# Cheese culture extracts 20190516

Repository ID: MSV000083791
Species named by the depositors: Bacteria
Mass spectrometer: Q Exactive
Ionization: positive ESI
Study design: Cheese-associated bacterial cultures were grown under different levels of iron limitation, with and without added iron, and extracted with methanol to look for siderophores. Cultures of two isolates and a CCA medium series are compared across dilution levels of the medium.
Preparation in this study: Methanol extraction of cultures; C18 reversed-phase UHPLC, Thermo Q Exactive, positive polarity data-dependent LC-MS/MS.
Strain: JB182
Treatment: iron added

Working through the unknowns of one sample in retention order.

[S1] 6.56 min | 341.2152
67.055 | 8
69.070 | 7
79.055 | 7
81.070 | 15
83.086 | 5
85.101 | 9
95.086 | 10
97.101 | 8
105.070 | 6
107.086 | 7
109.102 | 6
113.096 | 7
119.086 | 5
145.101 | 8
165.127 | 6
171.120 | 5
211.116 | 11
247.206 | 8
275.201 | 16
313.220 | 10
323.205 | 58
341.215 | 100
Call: Neutral losses: H2O to 323.205, CO to 313.220. Best ion formula, uncertain: C19H33O3S+. Estimated probability 0.53.

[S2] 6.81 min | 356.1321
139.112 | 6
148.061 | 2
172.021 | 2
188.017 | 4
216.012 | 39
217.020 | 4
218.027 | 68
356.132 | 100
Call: Ranked ion formulas (unconfirmed): C14H23NNaO8+ (score 0.44, explains 88%); C20H22NO3S+ (score 0.22, explains 83%). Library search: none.

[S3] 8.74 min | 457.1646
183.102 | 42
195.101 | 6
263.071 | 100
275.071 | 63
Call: Main product ions: 275.071 C18H11O3+, 263.071 C17H11O3+. Best ion formula, uncertain: C28H25O6+. Estimated probability 0.59.
Candidates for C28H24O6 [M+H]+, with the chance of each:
  COc1c2c(c(C(=O)c3ccccc3)c3oc(=O)cc(-c4ccccc4)c13)OC(C(C)(C)O)C2 (10%)
  not listed (90%)

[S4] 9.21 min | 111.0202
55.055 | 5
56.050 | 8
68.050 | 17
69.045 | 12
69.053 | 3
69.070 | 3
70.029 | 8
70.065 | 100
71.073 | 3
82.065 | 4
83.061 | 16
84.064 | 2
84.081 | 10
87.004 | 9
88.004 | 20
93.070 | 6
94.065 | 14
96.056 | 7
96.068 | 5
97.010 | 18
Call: Formula: undetermined. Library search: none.

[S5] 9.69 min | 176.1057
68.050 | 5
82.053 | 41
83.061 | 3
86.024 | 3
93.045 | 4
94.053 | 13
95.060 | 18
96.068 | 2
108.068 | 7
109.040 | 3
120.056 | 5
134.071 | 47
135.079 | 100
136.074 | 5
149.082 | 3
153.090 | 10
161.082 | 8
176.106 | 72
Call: Small ions: 161.082 C8H9N4+, 134.071 C7H8N3+, 120.056 C6H6N3+. Formula: undetermined. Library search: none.

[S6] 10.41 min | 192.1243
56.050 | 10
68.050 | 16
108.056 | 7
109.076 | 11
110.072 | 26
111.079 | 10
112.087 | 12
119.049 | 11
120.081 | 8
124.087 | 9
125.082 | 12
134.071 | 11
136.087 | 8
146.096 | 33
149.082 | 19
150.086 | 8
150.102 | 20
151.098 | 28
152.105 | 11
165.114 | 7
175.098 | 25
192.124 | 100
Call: Neutral losses: NH3 to 175.098, HCN to 165.114. Fragments: 175.098 C9H11N4+, 151.098 C7H11N4+, 110.072 C5H8N3+. Ion formula C9H14N5+; adduct and structure open. Estimated probability 1.00.

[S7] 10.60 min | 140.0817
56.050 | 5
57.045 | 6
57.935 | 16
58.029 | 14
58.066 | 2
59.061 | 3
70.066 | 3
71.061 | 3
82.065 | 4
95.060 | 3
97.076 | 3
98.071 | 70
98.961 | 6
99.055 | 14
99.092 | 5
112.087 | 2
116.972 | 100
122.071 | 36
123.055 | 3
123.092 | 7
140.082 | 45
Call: Neutral losses: H2O to 122.071, C2H2O to 98.071. Likely formula C6H9N3O ([M+H]+, ion C6H10N3O+). Estimated probability 0.98.

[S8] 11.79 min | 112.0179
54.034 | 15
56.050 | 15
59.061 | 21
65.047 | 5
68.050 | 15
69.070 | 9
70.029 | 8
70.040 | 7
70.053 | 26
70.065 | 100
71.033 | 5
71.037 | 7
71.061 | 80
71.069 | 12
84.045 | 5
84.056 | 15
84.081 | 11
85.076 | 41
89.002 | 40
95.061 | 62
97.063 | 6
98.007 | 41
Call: Best ion formula, uncertain: C8H2N+. May be an in-source fragment.

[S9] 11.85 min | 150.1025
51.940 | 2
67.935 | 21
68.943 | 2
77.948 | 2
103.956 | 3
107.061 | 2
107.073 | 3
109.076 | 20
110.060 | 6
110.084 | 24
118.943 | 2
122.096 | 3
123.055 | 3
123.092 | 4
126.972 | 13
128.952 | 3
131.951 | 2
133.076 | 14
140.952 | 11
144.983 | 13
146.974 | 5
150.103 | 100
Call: Neutral losses: NH3 to 133.076, HCN to 123.092. Peaks explained: 133.076 C8H9N2+, 109.076 C6H9N2+. Ion formula C8H12N3+; adduct and structure open.
